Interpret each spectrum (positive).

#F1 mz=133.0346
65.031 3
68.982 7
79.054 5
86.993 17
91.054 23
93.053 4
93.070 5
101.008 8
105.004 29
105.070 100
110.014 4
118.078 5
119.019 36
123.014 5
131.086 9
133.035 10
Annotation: Likely magnesium adduct ion: MgC3H9O4+. Estimated probability 0.83. Retention time: 1131 s.

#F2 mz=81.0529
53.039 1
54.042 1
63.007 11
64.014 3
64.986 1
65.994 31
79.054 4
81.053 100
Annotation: Best ion formula, uncertain: C5H6N+. The selected precursor is its M+1 isotope peak. Retention time: 1152 s.

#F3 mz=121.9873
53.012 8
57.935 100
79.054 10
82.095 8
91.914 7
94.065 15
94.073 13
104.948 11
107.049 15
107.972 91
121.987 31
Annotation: Likely inorganic or metal-containing ion. A better scan would help confirm this. Estimated probability 0.78. Retention time: 1139 s.

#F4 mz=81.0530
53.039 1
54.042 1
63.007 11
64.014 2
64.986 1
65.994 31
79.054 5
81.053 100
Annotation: Best ion formula, uncertain: C5H6N+. The selected precursor is its M+1 isotope peak. Retention time: 1130 s.

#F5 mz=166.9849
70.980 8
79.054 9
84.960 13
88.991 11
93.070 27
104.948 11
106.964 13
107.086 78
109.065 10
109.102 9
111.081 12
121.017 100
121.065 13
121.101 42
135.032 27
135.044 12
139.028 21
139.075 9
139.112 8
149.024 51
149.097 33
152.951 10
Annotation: Likely inorganic or metal-containing ion. A better scan would help confirm this. Estimated probability 0.78. Retention time: 1146 s.

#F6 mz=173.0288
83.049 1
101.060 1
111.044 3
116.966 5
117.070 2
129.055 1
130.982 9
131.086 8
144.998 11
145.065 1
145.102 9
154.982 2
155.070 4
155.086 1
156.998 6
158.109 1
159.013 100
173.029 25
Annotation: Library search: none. Formula: undetermined. Precursor loses C2H4 to 144.998. Retention time: 1140 s.

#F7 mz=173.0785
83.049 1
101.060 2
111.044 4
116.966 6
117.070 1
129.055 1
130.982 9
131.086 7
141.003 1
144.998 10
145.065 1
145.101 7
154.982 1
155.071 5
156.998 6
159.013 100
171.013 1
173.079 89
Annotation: Best ion formula, uncertain: C6H14NaO4+. Another ion of the same compound would help confirm this. Retention time: 1146 s.

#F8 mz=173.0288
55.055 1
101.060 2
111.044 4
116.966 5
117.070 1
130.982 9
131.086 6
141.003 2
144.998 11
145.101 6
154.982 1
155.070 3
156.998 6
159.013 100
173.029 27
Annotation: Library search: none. Formula: undetermined. Precursor loses C2H4 to 144.998. Retention time: 1151 s.

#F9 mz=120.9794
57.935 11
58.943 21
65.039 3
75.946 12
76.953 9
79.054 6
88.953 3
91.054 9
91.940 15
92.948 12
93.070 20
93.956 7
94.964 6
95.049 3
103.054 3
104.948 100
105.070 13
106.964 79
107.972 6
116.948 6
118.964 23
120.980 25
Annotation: Likely inorganic or metal-containing ion. Estimated probability 0.80. Retention time: 1143 s.

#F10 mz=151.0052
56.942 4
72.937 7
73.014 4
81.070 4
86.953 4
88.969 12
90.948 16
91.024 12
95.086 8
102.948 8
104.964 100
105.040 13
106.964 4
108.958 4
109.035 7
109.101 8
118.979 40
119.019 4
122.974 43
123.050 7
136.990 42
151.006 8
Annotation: Likely iron adduct ion: FeC3H11O3+. Estimated probability 0.97. Retention time: 1137 s.

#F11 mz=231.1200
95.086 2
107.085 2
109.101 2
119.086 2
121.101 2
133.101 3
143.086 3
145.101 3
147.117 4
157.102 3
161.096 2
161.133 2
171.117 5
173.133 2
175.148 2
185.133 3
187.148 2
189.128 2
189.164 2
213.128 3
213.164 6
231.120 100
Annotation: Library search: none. Formula: undetermined. Fragments with one fitting formula: 173.133 C13H17+, 171.117 C13H15+, 157.102 C12H13+, 147.117 C11H15+, 145.101 C11H13+, 143.086 C11H11+, 133.101 C10H13+, 121.101 C9H13+, 119.086 C9H11+, 107.085 C8H11+, 95.086 C7H11+. Retention time: 1148 s.

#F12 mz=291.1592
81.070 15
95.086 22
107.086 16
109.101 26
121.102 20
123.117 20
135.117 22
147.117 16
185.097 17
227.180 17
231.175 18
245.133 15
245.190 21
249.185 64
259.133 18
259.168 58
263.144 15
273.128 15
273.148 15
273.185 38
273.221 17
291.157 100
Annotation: Best ion formula, uncertain: C17H23O4+. A better scan would help confirm this. Estimated probability 0.69. Retention time: 1133 s.
Annotated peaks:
- 81.070 C6H9+
- 95.086 C7H11+ (loss of C10H12O4)
- 107.086 C8H11+ (loss of C9H12O4)
- 109.101 C8H13+ (loss of C9H10O4)
- 121.102 C9H13+ (loss of C8H10O4)
- 123.117 C9H15+ (loss of C8H8O4)
- 135.117 C10H15+ (loss of C7H8O4)
- 147.117 C11H15+ (loss of C6H8O4)
- 185.097 C13H13O+ (loss of C4H10O3)
- 259.133 C16H19O3+ (loss of CH4O)
- 273.148 C17H21O3+ (loss of H2O)
- 291.157 precursor

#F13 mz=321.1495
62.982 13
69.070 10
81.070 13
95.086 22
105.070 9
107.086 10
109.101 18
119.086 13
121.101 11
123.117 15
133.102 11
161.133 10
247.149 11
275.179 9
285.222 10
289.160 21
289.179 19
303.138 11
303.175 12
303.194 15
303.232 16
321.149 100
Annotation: Best ion formula, uncertain: C21H21O3+. Estimated probability 0.73. Retention time: 1136 s.
Annotated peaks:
- 69.070 C5H9+
- 81.070 C6H9+
- 95.086 C7H11+
- 105.070 C8H9+
- 107.086 C8H11+
- 109.101 C8H13+
- 119.086 C9H11+
- 121.101 C9H13+
- 123.117 C9H15+ (loss of C12H6O3)
- 133.102 C10H13+ (loss of C11H8O3)
- 247.149 C19H19+ (loss of C2H2O3)
- 303.138 C21H19O2+ (loss of H2O)
- 321.149 precursor

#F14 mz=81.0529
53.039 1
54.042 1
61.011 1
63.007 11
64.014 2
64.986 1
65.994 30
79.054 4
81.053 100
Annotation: Best ion formula, uncertain: C5H6N+. The selected precursor is its M+1 isotope peak. Retention time: 1141 s.

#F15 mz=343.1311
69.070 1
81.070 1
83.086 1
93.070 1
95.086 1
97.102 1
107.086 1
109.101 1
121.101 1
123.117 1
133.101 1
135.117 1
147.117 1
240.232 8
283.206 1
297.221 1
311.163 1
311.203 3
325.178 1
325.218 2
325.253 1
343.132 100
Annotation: Best ion formula, uncertain: C21H20NaO3+. Another ion of the same compound would help confirm this. Retention time: 1147 s.

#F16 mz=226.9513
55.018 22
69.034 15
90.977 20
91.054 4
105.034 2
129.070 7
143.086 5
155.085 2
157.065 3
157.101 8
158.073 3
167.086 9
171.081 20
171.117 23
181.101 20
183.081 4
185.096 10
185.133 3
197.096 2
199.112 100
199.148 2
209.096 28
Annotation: Likely salt cluster ion: C3HO4F3Na3+. A better scan would help confirm this. Estimated probability 0.95. Retention time: 1137 s.

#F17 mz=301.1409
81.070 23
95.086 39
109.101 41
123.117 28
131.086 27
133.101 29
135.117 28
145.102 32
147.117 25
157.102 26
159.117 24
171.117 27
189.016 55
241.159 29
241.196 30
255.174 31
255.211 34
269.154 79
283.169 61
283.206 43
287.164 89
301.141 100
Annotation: Best ion formula, uncertain: C16H22NaO4+. A better scan would help confirm this. Estimated probability 0.88. Retention time: 1143 s.
Annotated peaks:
- 81.070 C6H9+
- 95.086 C7H11+
- 109.101 C8H13+ (loss of C8H9NaO4)
- 123.117 C9H15+ (loss of C7H7NaO4)
- 131.086 C10H11+ (loss of C6H11NaO4)
- 133.101 C10H13+ (loss of C6H9NaO4)
- 135.117 C10H15+ (loss of C6H7NaO4)
- 145.102 C11H13+ (loss of C5H9NaO4)
- 147.117 C11H15+ (loss of C5H7NaO4)
- 157.102 C12H13+ (loss of C4H9NaO4)
- 159.117 C12H15+ (loss of C4H7NaO4)
- 171.117 C13H15+ (loss of C3H7NaO4)
- 189.016 C8H6NaO4+ (loss of C8H16)
- 301.141 precursor

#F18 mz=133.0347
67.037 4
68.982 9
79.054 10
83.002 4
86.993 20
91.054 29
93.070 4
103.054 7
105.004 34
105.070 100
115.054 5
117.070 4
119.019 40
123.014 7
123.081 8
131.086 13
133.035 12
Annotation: Likely magnesium adduct ion: MgC3H9O4+. Estimated probability 0.83. Retention time: 1143 s.

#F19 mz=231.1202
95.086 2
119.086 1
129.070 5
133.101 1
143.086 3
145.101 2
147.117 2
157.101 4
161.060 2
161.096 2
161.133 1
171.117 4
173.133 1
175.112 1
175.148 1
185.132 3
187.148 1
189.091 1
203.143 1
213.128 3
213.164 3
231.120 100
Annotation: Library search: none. Tentative formulas, best first: C15H19S+, score 0.35. Fragments with one fitting formula: 173.133 C13H17+, 171.117 C13H15+, 157.101 C12H13+, 147.117 C11H15+, 145.101 C11H13+, 143.086 C11H11+, 133.101 C10H13+, 129.070 C10H9+, 119.086 C9H11+, 95.086 C7H11+. Retention time: 1138 s.

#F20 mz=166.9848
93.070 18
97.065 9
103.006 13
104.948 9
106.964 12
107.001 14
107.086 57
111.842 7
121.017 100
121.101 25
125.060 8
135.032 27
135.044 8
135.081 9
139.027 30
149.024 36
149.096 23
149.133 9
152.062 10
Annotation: Likely inorganic or metal-containing ion. A better scan would help confirm this. Estimated probability 0.78. Retention time: 1157 s.

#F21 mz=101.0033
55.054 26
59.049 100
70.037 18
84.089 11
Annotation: Ion formula C2H6NaOS+; adduct and structure open. Another ion of the same compound would help confirm this. Retention time: 1137 s.

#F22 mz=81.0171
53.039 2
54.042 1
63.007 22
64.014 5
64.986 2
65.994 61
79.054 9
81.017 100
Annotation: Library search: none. Formula: undetermined. Precursor loses H2O to 63.007. Retention time: 1140 s.

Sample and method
MS platform: Q Exactive HF
This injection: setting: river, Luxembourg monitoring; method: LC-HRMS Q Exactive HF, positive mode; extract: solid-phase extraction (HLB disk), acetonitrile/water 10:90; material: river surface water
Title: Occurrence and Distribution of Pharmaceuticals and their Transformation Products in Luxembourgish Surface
